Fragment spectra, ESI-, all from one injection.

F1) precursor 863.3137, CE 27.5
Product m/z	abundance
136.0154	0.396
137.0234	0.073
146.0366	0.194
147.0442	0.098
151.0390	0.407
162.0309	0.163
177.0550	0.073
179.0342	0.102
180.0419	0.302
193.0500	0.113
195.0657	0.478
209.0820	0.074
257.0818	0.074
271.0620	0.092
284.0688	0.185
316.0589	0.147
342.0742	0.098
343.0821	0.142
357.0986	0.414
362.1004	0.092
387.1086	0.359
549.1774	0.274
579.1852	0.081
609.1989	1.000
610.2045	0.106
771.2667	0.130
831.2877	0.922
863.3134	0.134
Precursor loses CH4O to 831.2877.

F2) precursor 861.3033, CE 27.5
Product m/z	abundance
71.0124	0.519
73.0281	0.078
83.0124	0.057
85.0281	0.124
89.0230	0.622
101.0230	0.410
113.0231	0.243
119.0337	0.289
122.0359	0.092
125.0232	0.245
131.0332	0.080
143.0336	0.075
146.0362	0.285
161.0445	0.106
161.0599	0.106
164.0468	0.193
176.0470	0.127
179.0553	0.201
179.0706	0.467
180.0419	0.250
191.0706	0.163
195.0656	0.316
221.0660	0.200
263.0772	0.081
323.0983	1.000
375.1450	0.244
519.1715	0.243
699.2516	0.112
Precursor loses C6H10O5 to 699.2516. Fragments with one fitting formula: 122.0359 C5H4N3O-.

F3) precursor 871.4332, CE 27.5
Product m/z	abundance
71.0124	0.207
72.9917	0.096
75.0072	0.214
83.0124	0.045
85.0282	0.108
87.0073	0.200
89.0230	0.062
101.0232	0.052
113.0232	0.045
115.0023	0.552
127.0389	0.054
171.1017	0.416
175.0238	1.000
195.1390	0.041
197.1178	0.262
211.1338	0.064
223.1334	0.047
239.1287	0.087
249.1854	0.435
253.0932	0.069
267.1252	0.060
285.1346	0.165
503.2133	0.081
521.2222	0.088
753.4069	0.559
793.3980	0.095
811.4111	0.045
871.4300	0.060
Composition C43H67O18-; not identified further.

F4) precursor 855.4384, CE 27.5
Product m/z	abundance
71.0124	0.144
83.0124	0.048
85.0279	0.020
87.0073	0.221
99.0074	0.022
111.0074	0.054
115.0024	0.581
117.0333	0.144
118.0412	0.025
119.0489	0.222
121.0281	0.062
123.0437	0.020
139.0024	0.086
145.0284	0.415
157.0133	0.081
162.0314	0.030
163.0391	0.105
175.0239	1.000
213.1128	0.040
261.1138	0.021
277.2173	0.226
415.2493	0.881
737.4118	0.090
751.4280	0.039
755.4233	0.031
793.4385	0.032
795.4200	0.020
Composition C43H67O17-; not identified further.

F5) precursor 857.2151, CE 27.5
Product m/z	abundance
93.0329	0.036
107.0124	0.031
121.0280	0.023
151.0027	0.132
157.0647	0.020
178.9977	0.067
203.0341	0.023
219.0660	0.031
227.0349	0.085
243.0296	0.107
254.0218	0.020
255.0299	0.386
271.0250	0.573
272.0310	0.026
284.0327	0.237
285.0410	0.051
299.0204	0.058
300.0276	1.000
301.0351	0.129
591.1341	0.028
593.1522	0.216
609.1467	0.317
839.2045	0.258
Likely formula C40H42O21 ([M-H]-, ion C40H41O21-). (p = 0.84).
Fragment ions: 227.0349 C13H7O4-; 243.0296 C13H7O5-; 284.0327 C15H8O6-•; 285.0410 C15H9O6-; 300.0276 C15H8O7-•; 301.0351 C15H9O7-; 593.1522 C27H29O15-; 609.1467 C27H29O16-; 839.2045 C40H39O20- (H2O lost)

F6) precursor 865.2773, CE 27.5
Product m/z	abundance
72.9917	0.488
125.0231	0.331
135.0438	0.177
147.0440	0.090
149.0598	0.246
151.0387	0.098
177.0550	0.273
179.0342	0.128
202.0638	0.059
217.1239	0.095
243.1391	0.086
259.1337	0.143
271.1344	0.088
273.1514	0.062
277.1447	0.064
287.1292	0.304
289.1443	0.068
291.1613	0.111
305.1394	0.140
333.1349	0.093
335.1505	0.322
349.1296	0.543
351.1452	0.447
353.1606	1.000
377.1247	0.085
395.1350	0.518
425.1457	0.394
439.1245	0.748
Best ion formula, uncertain: C40H49O21-. (p = 0.57).
Fragment ions: 177.0550 C10H9O3-; 217.1239 C14H17O2-; 243.1391 C16H19O2-; 259.1337 C16H19O3-; 271.1344 C17H19O3-; 277.1447 C16H21O4-; 287.1292 C17H19O4-; 289.1443 C17H21O4-; 291.1613 C17H23O4-; 305.1394 C17H21O5-; 333.1349 C18H21O6-; 335.1505 C18H23O6-; 349.1296 C18H21O7-; 351.1452 C18H23O7-; 353.1606 C18H25O7-; 377.1247 C19H21O8-; 395.1350 C19H23O9-; 425.1457 C20H25O10-; 439.1245 C20H23O11-

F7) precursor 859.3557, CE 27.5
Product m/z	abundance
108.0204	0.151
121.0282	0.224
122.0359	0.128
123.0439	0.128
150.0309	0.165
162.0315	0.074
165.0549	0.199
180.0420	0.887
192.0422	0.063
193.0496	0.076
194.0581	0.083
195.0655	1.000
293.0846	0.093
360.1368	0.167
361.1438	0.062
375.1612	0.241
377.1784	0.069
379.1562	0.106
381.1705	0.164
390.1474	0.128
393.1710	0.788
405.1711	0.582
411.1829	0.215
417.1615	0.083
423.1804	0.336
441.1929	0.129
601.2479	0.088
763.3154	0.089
Fragments with one fitting formula: 150.0309 C6H4N3O2-, 122.0359 C5H4N3O-, 108.0204 C4H2N3O-.

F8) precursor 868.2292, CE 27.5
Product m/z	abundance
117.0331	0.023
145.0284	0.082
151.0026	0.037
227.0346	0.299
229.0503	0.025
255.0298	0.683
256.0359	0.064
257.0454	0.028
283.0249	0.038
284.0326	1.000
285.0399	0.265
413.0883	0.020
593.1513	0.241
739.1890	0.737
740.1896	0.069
Best ion formula, uncertain: C41H42NO20-. Class: Flavonoids. (p = 0.85).
Fragment ions: 227.0346 C13H7O4-; 284.0326 C15H8O6-•; 285.0399 C15H9O6-; 593.1513 C27H29O15-; 739.1890 C36H35O17-

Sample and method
Organism listed for the study: Ginkgo biloba
Acquired on: Q Exactive
Dataset: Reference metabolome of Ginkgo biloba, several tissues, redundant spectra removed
